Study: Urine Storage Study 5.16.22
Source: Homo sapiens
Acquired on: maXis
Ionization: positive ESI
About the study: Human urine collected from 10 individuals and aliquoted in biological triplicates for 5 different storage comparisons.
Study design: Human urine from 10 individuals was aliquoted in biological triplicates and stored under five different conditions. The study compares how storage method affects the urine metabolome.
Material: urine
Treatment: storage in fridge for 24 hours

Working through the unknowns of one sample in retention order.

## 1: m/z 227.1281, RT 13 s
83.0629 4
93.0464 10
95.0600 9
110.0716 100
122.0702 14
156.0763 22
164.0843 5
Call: Low-mass fragments fit 110.0716 C5H8N3+, 95.0600 C5H7N2+. Often a marker: 110.0716 (histidine immonium); isomers are possible. No formula scored well. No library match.

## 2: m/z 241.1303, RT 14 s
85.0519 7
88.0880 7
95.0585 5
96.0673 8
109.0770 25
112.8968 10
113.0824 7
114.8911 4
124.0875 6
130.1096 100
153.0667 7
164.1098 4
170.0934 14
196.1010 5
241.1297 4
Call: [M+H]+ of C10H16N4O3; best candidate, uncertain: Anserine, Cn1cncc1CC(NC(=O)CCN)C(=O)O.
Chance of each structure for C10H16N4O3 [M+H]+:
  Anserine, Cn1cncc1CC(NC(=O)CCN)C(=O)O (0.60)
  Balenine, Cn1cnc(CC(NC(=O)CCN)C(=O)O)c1 (0.06)
  CC(N)C(=O)NC(Cc1cncn1C)C(=O)O (0.05)
  Cn1cnc(CC(N)C(=O)OC(=O)CCN)c1 (0.03)
  something else (0.26)
Fragment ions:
  241.1297 C10H17N4O3+ precursor
  170.0934 C7H12N3O2+ (C3H5NO lost)
  153.0667 C7H9N2O2+ (C3H8N2O lost)
  124.0875 C6H10N3+
  113.0824 C4H9N4+
  109.0770 C6H9N2+
  88.0880 C3H10N3+

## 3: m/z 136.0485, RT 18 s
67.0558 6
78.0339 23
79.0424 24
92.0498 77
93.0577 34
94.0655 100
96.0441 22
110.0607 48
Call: No formula scored well. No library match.

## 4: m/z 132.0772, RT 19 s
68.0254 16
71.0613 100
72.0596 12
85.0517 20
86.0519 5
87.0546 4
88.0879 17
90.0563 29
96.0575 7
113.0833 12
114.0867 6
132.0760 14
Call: [M+H]+ of C4H9N3O2; best candidate, uncertain: Creatine, CN(CC(=O)O)C(=N)N. The call may need more than this one scan.
Chance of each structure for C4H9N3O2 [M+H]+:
  Creatine, CN(CC(=O)O)C(=N)N (0.51)
  something else (0.49)
Fragment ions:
  132.0760 C4H10N3O2+ precursor
  88.0879 C3H10N3+ (CO2 lost)
  71.0613 C3H7N2+ (CH3NO2 lost)

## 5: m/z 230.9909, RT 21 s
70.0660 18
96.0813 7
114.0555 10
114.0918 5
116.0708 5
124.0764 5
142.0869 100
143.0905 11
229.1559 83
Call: No formula scored well. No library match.

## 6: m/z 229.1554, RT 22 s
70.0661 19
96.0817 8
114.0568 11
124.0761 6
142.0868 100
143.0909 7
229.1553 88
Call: [M]+ of C11H21N2O3; best candidate, uncertain: Tmap, CC(C(=O)N1CCCC1C(=O)[O-])[N+](C)(C)C.
Chance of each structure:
  Tmap, CC(C(=O)N1CCCC1C(=O)[O-])[N+](C)(C)C as [M]+ (0.68)
  C[N+](C)(C)CCC(=O)N1CCCC1C(=O)O as [M]+ (in silico) (0.03)
  something else (0.29)
Fragment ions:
  229.1553 C11H21N2O3+ precursor
  142.0868 C7H12NO2+ (C4H9NO lost)
  124.0761 C7H10NO+
  96.0817 C6H10N+
  70.0661 C4H8N+

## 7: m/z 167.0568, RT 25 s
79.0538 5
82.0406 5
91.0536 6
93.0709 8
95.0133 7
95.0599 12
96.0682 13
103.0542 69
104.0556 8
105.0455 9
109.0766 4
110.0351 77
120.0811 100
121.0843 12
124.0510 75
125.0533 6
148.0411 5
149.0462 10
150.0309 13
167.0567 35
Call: Likely formula C6H6N4O2 ([M+H]+, ion C6H7N4O2+).

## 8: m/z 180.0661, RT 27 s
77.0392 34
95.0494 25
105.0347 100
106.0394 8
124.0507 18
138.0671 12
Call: Composition C9H10NO3+; not identified further. A better scan would help confirm this.
Fragment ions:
  138.0671 C8H10O2+•
  105.0347 C7H5O+ (C2H5NO2 lost)
  95.0494 C6H7O+ (C3H3NO2 lost)
  77.0392 C6H5+

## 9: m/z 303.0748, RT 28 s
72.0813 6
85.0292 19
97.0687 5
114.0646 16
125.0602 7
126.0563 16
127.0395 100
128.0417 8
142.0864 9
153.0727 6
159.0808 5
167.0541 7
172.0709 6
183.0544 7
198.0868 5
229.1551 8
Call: [M+K]+ of C13H16N2O4, probably Phenylacetylglutamine, NC(=O)CCC(NC(=O)Cc1ccccc1)C(=O)O. This ion alone may not settle the call.
Fragment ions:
  183.0544 C6H12KN2O2+
  159.0808 C11H11O+
  142.0864 C7H12NO2+
  127.0395 C6H7O3+
  125.0602 C7H9O2+
  85.0292 C4H5O2+
  72.0813 C4H10N+

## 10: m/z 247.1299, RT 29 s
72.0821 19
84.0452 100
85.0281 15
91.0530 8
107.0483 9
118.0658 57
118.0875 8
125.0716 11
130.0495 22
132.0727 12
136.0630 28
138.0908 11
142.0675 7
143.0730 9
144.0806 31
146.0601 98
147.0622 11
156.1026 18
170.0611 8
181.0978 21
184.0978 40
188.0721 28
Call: Likely formula C10H18N2O5 ([M+H]+, ion C10H19N2O5+). A better scan would help confirm this.
Chance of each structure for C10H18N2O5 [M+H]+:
  gamma-glutamylvaline, CC(C)C(NC(=O)CCC(N)C(=O)O)C(=O)O (0.17)
  2-amino-5-[[(1S)-1-carboxybutyl]amino]-5-oxopentanoic acid, CCCC(NC(=O)CCC(N)C(=O)O)C(=O)O (0.13)
  something else (0.70)
Fragment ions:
  184.0978 C9H14NO3+ (CH5NO2 lost)
  181.0978 C9H13N2O2+ (CH6O3 lost)
  156.1026 C8H14NO2+ (C2H5NO3 lost)
  146.0601 C9H8NO+
  138.0908 C8H12NO+
  136.0630 C7H8N2O+•
  130.0495 C5H8NO3+
  125.0716 C6H9N2O+
  118.0875 C5H12NO2+
  118.0658 C8H8N+
  85.0281 C4H5O2+
  84.0452 C4H6NO+

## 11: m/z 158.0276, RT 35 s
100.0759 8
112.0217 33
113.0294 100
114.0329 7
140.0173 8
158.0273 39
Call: [M+H]+ of C6H7NO2S, probably Cc1ncsc1CC(=O)O.
Chance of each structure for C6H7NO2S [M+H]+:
  Cc1ncsc1CC(=O)O (0.74)
  something else (0.26)
Fragment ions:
  158.0273 C6H8NO2S+ precursor
  140.0173 C6H6NOS+ (H2O lost)
  112.0217 C5H6NS+ (CH2O2 lost)

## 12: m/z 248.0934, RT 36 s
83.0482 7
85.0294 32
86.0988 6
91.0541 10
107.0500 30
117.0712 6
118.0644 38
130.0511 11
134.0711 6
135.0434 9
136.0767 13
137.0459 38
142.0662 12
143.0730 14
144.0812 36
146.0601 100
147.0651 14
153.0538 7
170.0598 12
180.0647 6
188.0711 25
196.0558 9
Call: Likely formula C13H13NO4 ([M+H]+, ion C13H14NO4+).
Fragment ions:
  188.0711 C11H10NO2+ (C2H4O2 lost)
  170.0598 C11H8NO+ (C2H6O3 lost)
  146.0601 C9H8NO+
  144.0812 C10H10N+
  143.0730 C10H9N+•
  142.0662 C10H8N+
  136.0767 C8H10NO+
  130.0511 C5H8NO3+
  118.0644 C8H8N+
  117.0712 C9H9+
  107.0500 C7H7O+
  91.0541 C7H7+
  85.0294 C4H5O2+

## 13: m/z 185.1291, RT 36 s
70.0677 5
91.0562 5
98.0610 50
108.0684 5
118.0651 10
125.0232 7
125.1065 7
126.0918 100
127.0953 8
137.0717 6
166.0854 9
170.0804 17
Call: [M+H]+ of C9H16N2O2, probably N-[3-(2-oxopyrrolidin-1-yl)propyl]acetamide, CC(=O)NCCCN1CCCC1=O.
Chance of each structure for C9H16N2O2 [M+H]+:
  N-[3-(2-oxopyrrolidin-1-yl)propyl]acetamide, CC(=O)NCCCN1CCCC1=O (0.76)
  something else (0.24)
Fragment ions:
  137.0717 C7H9N2O+ (C2H8O lost)
  126.0918 C7H12NO+ (*CCCN1CCCC1=O)
  118.0651 C8H8N+ (CH9NO2 lost)
  98.0610 C5H8NO+ (C4H9NO lost)

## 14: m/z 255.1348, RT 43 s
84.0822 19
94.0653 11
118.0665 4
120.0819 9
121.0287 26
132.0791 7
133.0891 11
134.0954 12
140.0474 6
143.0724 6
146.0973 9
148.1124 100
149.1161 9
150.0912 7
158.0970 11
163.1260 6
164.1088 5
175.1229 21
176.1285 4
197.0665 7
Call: Likely formula C12H18N2O4 ([M+H]+, ion C12H19N2O4+).
Chance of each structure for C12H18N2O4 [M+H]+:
  pyrraline, NC(CCCCn1c(C=O)ccc1CO)C(=O)O (0.30)
  something else (0.70)
Fragment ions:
  175.1229 C11H15N2+ (CH4O4 lost)
  158.0970 C11H12N+ (CH7NO4 lost)
  150.0912 C9H12NO+
  148.1124 C10H14N+
  146.0973 C10H12N+
  133.0891 C9H11N+•
  121.0287 C7H5O2+
  120.0819 C8H10N+
  94.0653 C6H8N+

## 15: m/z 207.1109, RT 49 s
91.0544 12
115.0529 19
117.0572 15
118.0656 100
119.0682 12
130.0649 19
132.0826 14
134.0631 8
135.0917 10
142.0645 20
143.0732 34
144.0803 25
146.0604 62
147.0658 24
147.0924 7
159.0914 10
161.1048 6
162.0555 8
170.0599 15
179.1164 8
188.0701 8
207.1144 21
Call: [M+Na]+ of C9H16N2O2, probably N-[3-(2-oxopyrrolidin-1-yl)propyl]acetamide, CC(=O)NCCCN1CCCC1=O. This ion alone may not settle the call.
Fragment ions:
  179.1164 C8H16N2NaO+ (CO lost)
  161.1048 C8H14N2Na+ (CH2O2 lost)
  147.0924 C9H11N2+ (H5NaO2 lost)
  135.0917 C8H11N2+ (CH5NaO2 lost)
  130.0649 C9H8N+ (H8NNaO2 lost)
  118.0656 C8H8N+ (CH8NNaO2 lost)
  117.0572 C8H7N+•
  91.0544 C7H7+

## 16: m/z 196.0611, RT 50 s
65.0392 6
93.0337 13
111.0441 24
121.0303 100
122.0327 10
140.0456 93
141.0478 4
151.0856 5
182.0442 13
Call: Composition C9H10NO4+; not identified further. A better scan would help confirm this.

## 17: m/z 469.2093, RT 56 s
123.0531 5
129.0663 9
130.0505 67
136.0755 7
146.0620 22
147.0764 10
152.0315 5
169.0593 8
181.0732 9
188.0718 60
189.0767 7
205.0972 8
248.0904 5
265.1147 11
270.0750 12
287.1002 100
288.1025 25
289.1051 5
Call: Tentative composition C24H29N4O6+. A better scan would help confirm this.
Fragment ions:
  287.1002 C10H15N4O6+
  270.0750 C13H10N4O3+•
  265.1147 C8H17N4O6+
  205.0972 C11H13N2O2+
  188.0718 C11H10NO2+
  181.0732 C7H9N4O2+
  147.0764 C5H11N2O3+
  136.0755 C8H10NO+
  130.0505 C5H8NO3+
  129.0663 C5H9N2O2+

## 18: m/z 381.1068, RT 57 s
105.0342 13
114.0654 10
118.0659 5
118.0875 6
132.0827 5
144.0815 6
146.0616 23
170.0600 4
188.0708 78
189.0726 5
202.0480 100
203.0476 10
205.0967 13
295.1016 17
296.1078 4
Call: Tentative composition C18H18N2NaO6+.
Fragment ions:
  203.0476 C13H8NaO+
  202.0480 C9H9NNaO3+
  188.0708 C11H10NO2+
  170.0600 C11H8NO+
  144.0815 C10H10N+
  118.0875 C5H12NO2+
  118.0659 C8H8N+
  105.0342 C7H5O+

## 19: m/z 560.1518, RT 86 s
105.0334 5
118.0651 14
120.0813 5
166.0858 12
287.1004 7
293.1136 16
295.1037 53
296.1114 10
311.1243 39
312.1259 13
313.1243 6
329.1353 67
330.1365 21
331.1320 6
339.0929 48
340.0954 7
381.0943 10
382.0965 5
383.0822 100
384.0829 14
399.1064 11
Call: Low-mass fragments fit 118.0651 C8H8N+. Ranked ion formulas (unconfirmed): C25H26N3O12+ (96% of fragment height). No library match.

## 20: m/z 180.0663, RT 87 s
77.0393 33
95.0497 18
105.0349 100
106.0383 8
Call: Losses from the precursor: C2H5NO2 to 105.0349. Low-mass fragments fit 95.0497 C6H7O+, 77.0393 C6H5+. No formula scored well. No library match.

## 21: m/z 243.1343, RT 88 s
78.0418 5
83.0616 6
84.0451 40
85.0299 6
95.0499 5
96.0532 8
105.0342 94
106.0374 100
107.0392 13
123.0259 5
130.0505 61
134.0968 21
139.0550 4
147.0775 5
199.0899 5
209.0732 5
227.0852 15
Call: Tentative composition C11H19N2O4+.
Fragment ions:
  147.0775 C5H11N2O3+ (C6H8O lost)
  134.0968 C9H12N+
  130.0505 C5H8NO3+
  105.0342 C7H5O+
  95.0499 C6H7O+
  84.0451 C4H6NO+
  83.0616 C4H7N2+

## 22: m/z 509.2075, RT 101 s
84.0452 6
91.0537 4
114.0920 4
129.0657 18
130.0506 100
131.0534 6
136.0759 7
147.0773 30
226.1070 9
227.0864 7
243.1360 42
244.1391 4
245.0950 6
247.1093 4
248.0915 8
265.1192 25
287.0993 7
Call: Low-mass fragments fit 147.0773 C5H11N2O3+, 136.0759 C8H10NO+, 130.0506 C5H8NO3+, 129.0657 C5H9N2O2+, 84.0452 C4H6NO+. No formula scored well. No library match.
